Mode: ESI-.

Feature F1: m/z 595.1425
strong (>30%): 134.0468 [C5H4N5-]
medium (5-30%): 78.9588 [O3P-] 149.9870 595.1393 [C20H24N10O10P- precursor]
weak (<5%): 64.9887 96.9693 120.1228 149.9477 149.9633 149.9716 149.9792 149.9954 150.0034 [C3H4NO6-] 150.0115 214.8016 259.8167 327.8261 412.7636 431.6592 445.8934
Interpretation: [M-H]- of C20H25N10O10P; a weak lead is Nc1ncnc2c1ncn2C1OC(COP(=O)(O)OC2C(CO)OC(n3cnc4c(N)ncnc43)C2O)C(O)C1O or something close to it. Class: Purine nucleotides. tR 283 s. Collision energy 35.
Chance of each structure for C20H25N10O10P [M-H]-: Nc1ncnc2c1ncn2C1OC(COP(=O)(O)OC2C(CO)OC(n3cnc4c(N)ncnc43)C2O)C(O)C1O, p=0.41; Nc1ncnc2c1ncn2C1OC(COP(=O)(O)OCC2OC(n3cnc4c(N)ncnc43)C(O)C2O)C(O)C1O, p=0.09; Nc1ncnc2c1ncn2C1OC(COP(=O)(O)OC2C(O)C(CO)OC2n2cnc3c(N)ncnc32)C(O)C1O, p=0.08; COC1OC(n2cnc3c(N)ncnc32)C(O)C1OP(=O)(O)OCC1OC(n2cnc3c(N)ncnc32)C(O)C1O, p=0.06; not listed, p=0.36

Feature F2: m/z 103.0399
strong (>30%): 59.0135 [C2H3O2-]
medium (5-30%): 57.0342 [C3H5O-] 64.2611 103.0398 [C4H7O3- precursor]
weak (<5%): 54.5708 56.4928 58.2319 59.1071 59.1978 61.2012 69.3610
Interpretation: Composition C4H7O3-; not identified further. tR 284 s. Collision energy 35.

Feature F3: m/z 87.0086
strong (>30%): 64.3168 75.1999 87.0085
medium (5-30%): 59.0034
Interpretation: Tentative composition C3H3O3-. May be an in-source fragment. Much of the strong signal is not assigned to this ion. tR 284 s. Collision energy 35.

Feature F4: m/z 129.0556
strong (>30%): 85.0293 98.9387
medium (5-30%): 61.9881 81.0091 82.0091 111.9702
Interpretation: Tentative composition C6H9O3-. A better scan would help confirm this. Much of the strong signal is not assigned to this ion. tR 284 s. Collision energy 35.

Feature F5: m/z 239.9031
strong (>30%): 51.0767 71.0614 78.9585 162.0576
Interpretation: Tentative composition C6HCl3NO3-. A better scan would help confirm this. Much of the strong signal is not assigned to this ion. tR 284 s. Collision energy 35.

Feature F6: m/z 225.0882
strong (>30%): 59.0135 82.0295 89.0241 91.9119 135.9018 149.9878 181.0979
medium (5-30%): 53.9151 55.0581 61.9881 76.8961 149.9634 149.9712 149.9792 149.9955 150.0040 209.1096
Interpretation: Composition C10H13N2O4-; not identified further. A better scan would help confirm this. Much of the strong signal is not assigned to this ion. tR 285 s. Collision energy 35.

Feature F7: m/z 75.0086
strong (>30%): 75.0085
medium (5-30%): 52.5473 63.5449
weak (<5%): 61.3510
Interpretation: Composition C2H3O3-; not identified further. A better scan would help confirm this. tR 285 s. Collision energy 35.

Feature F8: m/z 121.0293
strong (>30%): 92.0265 [C6H4O-•] 121.0292 [C7H5O2- precursor]
medium (5-30%): 75.0084 93.0343 [C6H5O-]
weak (<5%): 52.0241 68.9834
Interpretation: [M-H]- of C7H6O2; a weak lead is 4-hydroxybenzaldehyde, O=Cc1ccc(O)cc1 or something close to it. Class: Organooxygen compounds. tR 285 s. Collision energy 35.
Chance of each structure for C7H6O2 [M-H]-: 4-hydroxybenzaldehyde, O=Cc1ccc(O)cc1, p=0.49; 3-Hydroxybenzaldehyde, O=Cc1cccc(O)c1, p=0.18; 3-(hydroxymethylidene)cyclopenta-1,4-diene-1-carbaldehyde, O=CC1=CC(=CO)C=C1, p=0.04; not listed, p=0.29

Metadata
Species: Homo sapiens
Acquired on: Thermo Fusion Tribrid Orbitrap
Study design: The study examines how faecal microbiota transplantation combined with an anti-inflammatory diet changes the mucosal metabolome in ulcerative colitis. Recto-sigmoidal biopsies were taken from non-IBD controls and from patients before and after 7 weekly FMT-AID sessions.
Material: colon biopsy
Clinical group: non-IBD control
Treatment: none (non-IBD control)
Sample: sample source: Biopsy; factor: Control
Study: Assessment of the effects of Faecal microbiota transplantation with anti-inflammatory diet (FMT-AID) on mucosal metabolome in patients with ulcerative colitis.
